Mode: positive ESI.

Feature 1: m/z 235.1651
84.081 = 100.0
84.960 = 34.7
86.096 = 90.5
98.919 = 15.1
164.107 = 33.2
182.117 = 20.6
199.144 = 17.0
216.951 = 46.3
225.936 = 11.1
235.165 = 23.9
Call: Mass differences fit 2 H2O to 199.144. C10H23N2O4+; most likely C10H22N2O4 as [M+H]+. No structure assigned. This scan alone may not settle the call. (p = 0.90). Retention 14 s.
Ranked candidates for C10H22N2O4 [M+H]+: 1-(5-aminopentylamino)-3,4,5-trihydroxypentan-2-one, NCCCCCNCC(=O)C(O)C(O)CO, p=0.35 | NCCCCCNCC1OC(O)C(O)C1O (in silico), p=0.03 | something else, p=0.62

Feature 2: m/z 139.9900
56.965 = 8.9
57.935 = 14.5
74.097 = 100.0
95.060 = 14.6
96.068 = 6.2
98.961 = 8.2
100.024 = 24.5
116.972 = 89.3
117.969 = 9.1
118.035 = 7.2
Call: Reads as inorganic or metal-containing ion. (p = 0.80). Retention 14 s.

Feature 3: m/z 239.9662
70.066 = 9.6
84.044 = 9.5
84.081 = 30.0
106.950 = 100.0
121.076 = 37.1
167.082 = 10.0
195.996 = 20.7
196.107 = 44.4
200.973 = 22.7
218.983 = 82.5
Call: No confident formula. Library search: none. Retention 15 s.

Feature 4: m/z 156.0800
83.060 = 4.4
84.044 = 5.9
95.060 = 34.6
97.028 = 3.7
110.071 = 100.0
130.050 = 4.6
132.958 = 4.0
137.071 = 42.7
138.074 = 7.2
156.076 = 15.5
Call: No confident formula. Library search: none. Retention 19 s.

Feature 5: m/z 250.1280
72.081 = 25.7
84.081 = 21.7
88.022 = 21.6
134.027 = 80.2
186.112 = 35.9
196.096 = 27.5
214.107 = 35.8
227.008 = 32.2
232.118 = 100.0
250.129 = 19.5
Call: Mass differences fit H2O to 232.118, 2 H2O to 214.107, 3 H2O to 196.096, CH2O2 + H2O to 186.112. Assigned ions: 232.118 C10H18NO5+, 214.107 C10H16NO4+, 186.112 C9H16NO3+. C10H20NO6+; most likely C10H19NO6 as [M+H]+. No structure assigned. (p = 0.88). Retention 21 s.
Ranked candidates for C10H19NO6 [M+H]+: CC(C)C(NCC(=O)C(O)C(O)CO)C(=O)O, p=0.07 | CC(C)C(NCC1(O)OCC(O)C1O)C(=O)O (in silico), p=0.07 | something else, p=0.86

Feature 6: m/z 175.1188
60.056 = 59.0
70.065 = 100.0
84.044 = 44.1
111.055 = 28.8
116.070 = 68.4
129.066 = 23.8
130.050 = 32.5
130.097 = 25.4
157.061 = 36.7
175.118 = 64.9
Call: Mass differences fit CH3NO to 130.097. Fragments: 116.070 C5H10NO2+, 111.055 C5H7N2O+, 84.044 C4H6NO+, 70.065 C4H8N+. [M+H]+ of C6H14N4O2, probably Arginine, NC(N)=NCCCC(N)C(=O)O. (p = 0.82). Retention 21 s.
Ranked candidates for C6H14N4O2 [M+H]+: Arginine, NC(N)=NCCCC(N)C(=O)O, p=0.82 | something else, p=0.18

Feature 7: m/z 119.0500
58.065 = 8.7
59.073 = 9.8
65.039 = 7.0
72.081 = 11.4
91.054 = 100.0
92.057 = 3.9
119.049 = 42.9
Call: Mass differences fit CO to 91.054. Small ions: 91.054 C7H7+, 72.081 C4H10N+, 58.065 C3H8N+. No confident formula. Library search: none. Retention 22 s.

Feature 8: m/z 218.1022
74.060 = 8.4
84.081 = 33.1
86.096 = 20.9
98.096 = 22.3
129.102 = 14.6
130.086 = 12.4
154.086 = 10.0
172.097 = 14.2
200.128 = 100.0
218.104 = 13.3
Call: Mass differences fit CH2O2 to 172.097, CH2O2 + H2O to 154.086. C9H16NO5+; most likely C9H15NO5 as [M+H]+. No structure assigned. Retention 22 s.

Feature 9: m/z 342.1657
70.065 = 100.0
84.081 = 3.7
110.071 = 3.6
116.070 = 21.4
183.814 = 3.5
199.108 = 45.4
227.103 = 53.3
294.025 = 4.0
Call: Peaks explained: 227.103 C10H15N2O4+, 199.108 C9H15N2O3+, 116.070 C5H10NO2+, 70.065 C4H8N+. Likely Pro-Glu-Pro, O=C(O)CCC(NC(=O)C1CCCN1)C(=O)N1CCCC1C(=O)O or a close isomer (C15H23N3O6, [M+H]+). (p = 0.72). Retention 26 s.
Ranked candidates for C15H23N3O6 [M+H]+: Pro-Glu-Pro, O=C(O)CCC(NC(=O)C1CCCN1)C(=O)N1CCCC1C(=O)O, p=0.72 | something else, p=0.28

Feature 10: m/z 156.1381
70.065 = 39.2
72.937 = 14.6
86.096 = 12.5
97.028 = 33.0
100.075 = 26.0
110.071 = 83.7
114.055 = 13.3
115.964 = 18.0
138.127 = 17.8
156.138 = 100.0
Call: Mass differences fit H2O to 138.127, C4H8 to 100.075. Fragment formulas: 138.127 C9H16N+, 100.075 C5H10NO+, 86.096 C5H12N+, 70.065 C4H8N+. The ion is C9H18NO+. Retention 29 s.

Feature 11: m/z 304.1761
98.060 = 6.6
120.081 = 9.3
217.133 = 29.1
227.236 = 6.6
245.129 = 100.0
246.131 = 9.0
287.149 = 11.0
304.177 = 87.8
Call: Mass differences fit NH3 to 287.149. Main product ions: 245.129 C14H17N2O2+, 217.133 C13H17N2O+, 120.081 C8H10N+. Likely N=C(N)NCCCC1NC(=O)C(Cc2ccccc2)NC1=O or a close isomer (C15H21N5O2, [M+H]+). Class: Carboxylic acids and derivatives. (p = 0.74). Retention 45 s.
Ranked candidates for C15H21N5O2 [M+H]+: N=C(N)NCCCC1NC(=O)C(Cc2ccccc2)NC1=O, p=0.74 | something else, p=0.26

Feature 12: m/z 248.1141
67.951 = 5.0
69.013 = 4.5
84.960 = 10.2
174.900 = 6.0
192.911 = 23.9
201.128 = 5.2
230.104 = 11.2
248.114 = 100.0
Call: Mass differences fit H2O to 230.104. Ion formula probably C11H14N5O2+. This scan alone may not settle the call. Retention 45 s.

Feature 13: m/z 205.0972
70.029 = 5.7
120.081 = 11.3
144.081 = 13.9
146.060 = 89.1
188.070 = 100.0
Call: Mass differences fit NH3 to 188.070. Main product ions: 188.070 C11H10NO2+, 146.060 C9H8NO+, 144.081 C10H10N+, 120.081 C8H10N+. [M+H]+ of C11H12N2O2, probably Tryptophan, NC(Cc1c[nH]c2ccccc12)C(=O)O. (p = 0.82). Retention 52 s.
Ranked candidates for C11H12N2O2 [M+H]+: Tryptophan, NC(Cc1c[nH]c2ccccc12)C(=O)O, p=0.82 | something else, p=0.18

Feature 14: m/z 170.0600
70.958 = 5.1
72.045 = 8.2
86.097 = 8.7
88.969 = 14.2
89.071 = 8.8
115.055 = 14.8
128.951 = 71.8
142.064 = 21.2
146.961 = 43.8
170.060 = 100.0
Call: Mass differences fit CO to 142.064. Main product ions: 142.064 C10H8N+, 115.055 C9H7+. The ion is C11H8NO+. May be an in-source fragment. Retention 53 s.

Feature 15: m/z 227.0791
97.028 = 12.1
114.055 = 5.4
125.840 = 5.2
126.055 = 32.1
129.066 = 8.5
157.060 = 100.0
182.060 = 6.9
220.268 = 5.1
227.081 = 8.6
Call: The ion is C11H12N2NaO2+. Another ion of the same compound would help confirm this. Much of the strong signal is not assigned to this ion. Retention 56 s.

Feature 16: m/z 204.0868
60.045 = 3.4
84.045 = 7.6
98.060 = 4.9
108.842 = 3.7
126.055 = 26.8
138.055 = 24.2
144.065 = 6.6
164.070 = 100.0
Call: Fragment formulas: 138.055 C7H8NO2+, 126.055 C6H8NO2+. Ion formula probably C8H14NO5+. Much of the strong signal is not assigned to this ion. Retention 154 s.

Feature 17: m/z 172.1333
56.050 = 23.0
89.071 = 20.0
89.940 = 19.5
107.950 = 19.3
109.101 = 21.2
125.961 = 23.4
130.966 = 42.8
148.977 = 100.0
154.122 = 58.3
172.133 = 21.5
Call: Mass differences fit H2O to 154.122. Fragment formulas: 154.122 C9H16NO+, 109.101 C8H13+, 56.050 C3H6N+. The ion is C9H18NO2+. Much of the strong signal is not assigned to this ion. Retention 158 s.

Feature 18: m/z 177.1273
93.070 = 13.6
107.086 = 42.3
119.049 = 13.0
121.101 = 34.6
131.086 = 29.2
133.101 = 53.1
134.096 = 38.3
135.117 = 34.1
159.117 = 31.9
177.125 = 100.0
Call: Mass differences fit H2O to 159.117, C2H2O to 135.117, C2H6O to 131.086. Small ions: 134.096 C9H12N+, 133.101 C10H13+, 107.086 C8H11+. No confident formula. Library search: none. Retention 161 s.

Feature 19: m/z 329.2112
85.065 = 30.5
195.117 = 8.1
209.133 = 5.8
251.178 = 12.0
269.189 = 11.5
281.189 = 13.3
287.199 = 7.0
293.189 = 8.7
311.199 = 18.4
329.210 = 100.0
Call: Mass differences fit 2 H2O to 293.189. Fragments: 293.189 C21H25O+, 269.189 C19H25O+, 195.117 C15H15+, 85.065 C5H9O+. C21H29O3+; most likely C21H28O3 as [M+H]+. No structure assigned. (p = 0.83). Retention 167 s.
Ranked candidates for C21H28O3 [M+H]+: 11-Ketoprogesterone, CC(=O)C1CCC2C3CCC4=CC(=O)CCC4(C)C3C(=O)CC12C, p=0.35 | CC(=O)C1CCC2C3CC4OCC5(CCC(=O)C=C45)C3CCC12C, p=0.07 | CC(=O)C1CCC2C3CCC4=CC(=O)CCC45COC(CC12C)C35, p=0.06 | CC(=O)C1CC=C2C3CC=C4CC(=O)CCC4(C)C3CC(O)C21C, p=0.04 | something else, p=0.48

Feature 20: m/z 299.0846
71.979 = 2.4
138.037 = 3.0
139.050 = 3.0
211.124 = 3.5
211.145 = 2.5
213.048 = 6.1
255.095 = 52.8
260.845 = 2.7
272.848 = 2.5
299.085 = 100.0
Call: Mass differences fit CO2 to 255.095. Tentative formulas, best first: C16H15N2O2S+, score 0.69; C10H16N2NaO7+, score 0.31. Top candidate: [M+H]+ of C16H14N2O2S. Under C16H15N2O2S+: fragment formulas: 255.095 C15H15N2S+, 213.048 C12H9N2S+, 211.124 C14H15N2+, 138.037 C7H8NS+. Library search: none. Retention 168 s.

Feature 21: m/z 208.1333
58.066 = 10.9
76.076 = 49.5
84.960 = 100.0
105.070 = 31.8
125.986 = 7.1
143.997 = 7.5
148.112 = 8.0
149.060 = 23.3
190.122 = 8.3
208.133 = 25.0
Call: Mass differences fit C3H9N to 149.060. Fragment formulas: 190.122 C12H16NO+, 149.060 C9H9O2+, 148.112 C10H14N+, 105.070 C8H9+, 76.076 C3H10NO+, 58.066 C3H8N+. Ion formula probably C12H18NO2+. (p = 0.73). Retention 172 s.

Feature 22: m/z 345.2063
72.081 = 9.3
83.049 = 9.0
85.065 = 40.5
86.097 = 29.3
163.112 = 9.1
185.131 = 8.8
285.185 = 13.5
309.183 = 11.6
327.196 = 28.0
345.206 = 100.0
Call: Mass differences fit H2O to 327.196, C2H4O2 to 285.185. Small ions: 86.097 C5H12N+, 85.065 C5H9O+, 72.081 C4H10N+. No confident formula. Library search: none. Retention 173 s.

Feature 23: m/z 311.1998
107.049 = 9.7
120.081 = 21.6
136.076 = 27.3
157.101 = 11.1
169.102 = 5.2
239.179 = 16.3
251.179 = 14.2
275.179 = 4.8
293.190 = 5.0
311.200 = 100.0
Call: Mass differences fit H2O to 293.190, 2 H2O to 275.179, C2H4O2 to 251.179. Small ions: 157.101 C12H13+, 120.081 C8H10N+, 107.049 C7H7O+. No confident formula. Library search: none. Retention 180 s.

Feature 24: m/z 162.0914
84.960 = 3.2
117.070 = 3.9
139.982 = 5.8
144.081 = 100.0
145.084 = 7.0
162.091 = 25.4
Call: Mass differences fit H2O to 144.081. [M+H]+ of C10H11NO, probably Indole-3-ethanol, OCCc1c[nH]c2ccccc12. (p = 0.73). Retention 189 s.
Ranked candidates for C10H11NO [M+H]+: Indole-3-ethanol, OCCc1c[nH]c2ccccc12, p=0.73 | something else, p=0.27

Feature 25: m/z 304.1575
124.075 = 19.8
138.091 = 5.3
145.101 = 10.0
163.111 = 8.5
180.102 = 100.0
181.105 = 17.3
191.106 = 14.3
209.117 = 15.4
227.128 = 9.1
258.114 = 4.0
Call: The ion is C14H26NO4S+. This scan alone may not settle the call. (p = 0.92). Retention 193 s.

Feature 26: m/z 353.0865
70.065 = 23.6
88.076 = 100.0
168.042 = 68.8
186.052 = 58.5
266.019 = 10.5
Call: Reads as metal adduct ion. (p = 0.54). Retention 198 s.

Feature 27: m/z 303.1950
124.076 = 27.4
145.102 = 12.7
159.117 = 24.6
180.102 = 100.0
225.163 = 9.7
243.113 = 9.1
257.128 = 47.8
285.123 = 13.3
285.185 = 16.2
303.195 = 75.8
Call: Mass differences fit H2O to 285.185. Ion formula probably C19H27O3+. This scan alone may not settle the call. Much of the strong signal is not assigned to this ion. Retention 214 s.

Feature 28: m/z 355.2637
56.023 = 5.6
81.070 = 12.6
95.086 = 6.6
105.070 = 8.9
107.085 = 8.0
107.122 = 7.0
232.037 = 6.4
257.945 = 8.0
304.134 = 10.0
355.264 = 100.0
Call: Ion formula probably C24H35O2+. This scan alone may not settle the call. Retention 229 s.

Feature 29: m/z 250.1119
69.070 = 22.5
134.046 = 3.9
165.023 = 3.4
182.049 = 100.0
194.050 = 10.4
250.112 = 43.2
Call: Mass differences fit C4H8 to 194.050, C5H8 to 182.049. Fragments: 194.050 C7H8N5S+, 182.049 C6H8N5S+, 69.070 C5H9+. Tentatively N-(3-methylbut-2-enyl)-2-methylsulfanyl-7H-purin-6-amine, CSc1nc(NCC=C(C)C)c2[nH]cnc2n1 (C11H15N5S, [M+H]+). (p = 0.62). Retention 252 s.
Ranked candidates for C11H15N5S [M+H]+: N-(3-methylbut-2-enyl)-2-methylsulfanyl-7H-purin-6-amine, CSc1nc(NCC=C(C)C)c2[nH]cnc2n1, p=0.62 | something else, p=0.38

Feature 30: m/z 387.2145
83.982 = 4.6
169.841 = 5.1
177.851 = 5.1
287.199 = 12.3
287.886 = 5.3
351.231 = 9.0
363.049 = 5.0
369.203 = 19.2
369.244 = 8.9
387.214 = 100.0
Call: Main product ions: 369.203 C21H30NaO4+, 287.199 C17H28NaO2+. Ion formula probably C21H32NaO5+. Retention 267 s.

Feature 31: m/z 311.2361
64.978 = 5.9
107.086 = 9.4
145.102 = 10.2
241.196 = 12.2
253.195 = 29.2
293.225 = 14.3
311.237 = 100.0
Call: Mass differences fit H2O to 293.225. Fragment formulas: 253.195 C19H25+, 241.196 C18H25+, 145.102 C11H13+. Ion formula probably C22H31O+. (p = 0.66). Retention 270 s.
Ranked candidates: CC12CCC(O)CC1CCC1C2CCC23CC=CC(=O)C2CCC13 as [M+H-H2O]+, p=0.22 | CC12CCC(O)CC1CCC1C2CCC23C=CC(=O)CC2CCC13 as [M+H-H2O]+, p=0.10 | C#CCC12CCC(=C)C=C1CCC1C2CCC2(C)C(O)CCC12 as [M+H]+, p=0.06 | CC12CCC(O)CC1CCC1C2CCC23CC(=O)C=CC2CCC13 as [M+H-H2O]+, p=0.05 | something else, p=0.57

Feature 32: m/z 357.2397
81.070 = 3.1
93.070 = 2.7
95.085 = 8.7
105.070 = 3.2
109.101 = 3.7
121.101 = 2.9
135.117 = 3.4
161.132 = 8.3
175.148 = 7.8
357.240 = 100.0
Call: Ion formula probably C21H34NaO3+. This scan alone may not settle the call. (p = 0.69). Retention 278 s.
Ranked candidates for C21H34O3 [M+Na]+: CC(=O)C1CCC2C3CC(O)C4CC(O)CCC4(C)C3CCC12C, p=0.11 | 5alpha-pregnan-3alpha,11beta-diol-20-one, CC(=O)C1CCC2C3CCC4CC(O)CCC4(C)C3C(O)CC12C, p=0.04 | CC(=O)C1(O)CCC2C3CCC4CC(O)CCC4(C)C3CCC21C, p=0.03 | something else, p=0.82

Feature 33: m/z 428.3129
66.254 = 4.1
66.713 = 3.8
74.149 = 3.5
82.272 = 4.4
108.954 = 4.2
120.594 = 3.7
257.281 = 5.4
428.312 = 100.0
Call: Ion formula probably C25H43NNaO3+. This scan alone may not settle the call. Retention 294 s.

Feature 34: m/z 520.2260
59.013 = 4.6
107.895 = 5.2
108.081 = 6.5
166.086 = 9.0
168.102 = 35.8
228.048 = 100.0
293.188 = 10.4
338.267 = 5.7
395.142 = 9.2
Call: Small ions: 108.081 C7H10N+. Tentative formulas, best first: C29H34N3O4S+, score 0.38. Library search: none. Retention 300 s.

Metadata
Organism: Rattus
Acquired on: Q Exactive
Preparation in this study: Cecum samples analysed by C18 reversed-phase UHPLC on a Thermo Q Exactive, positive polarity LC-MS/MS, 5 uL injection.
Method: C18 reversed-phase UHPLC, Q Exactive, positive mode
Material: cecum
Title: SEED - Rat Cecum
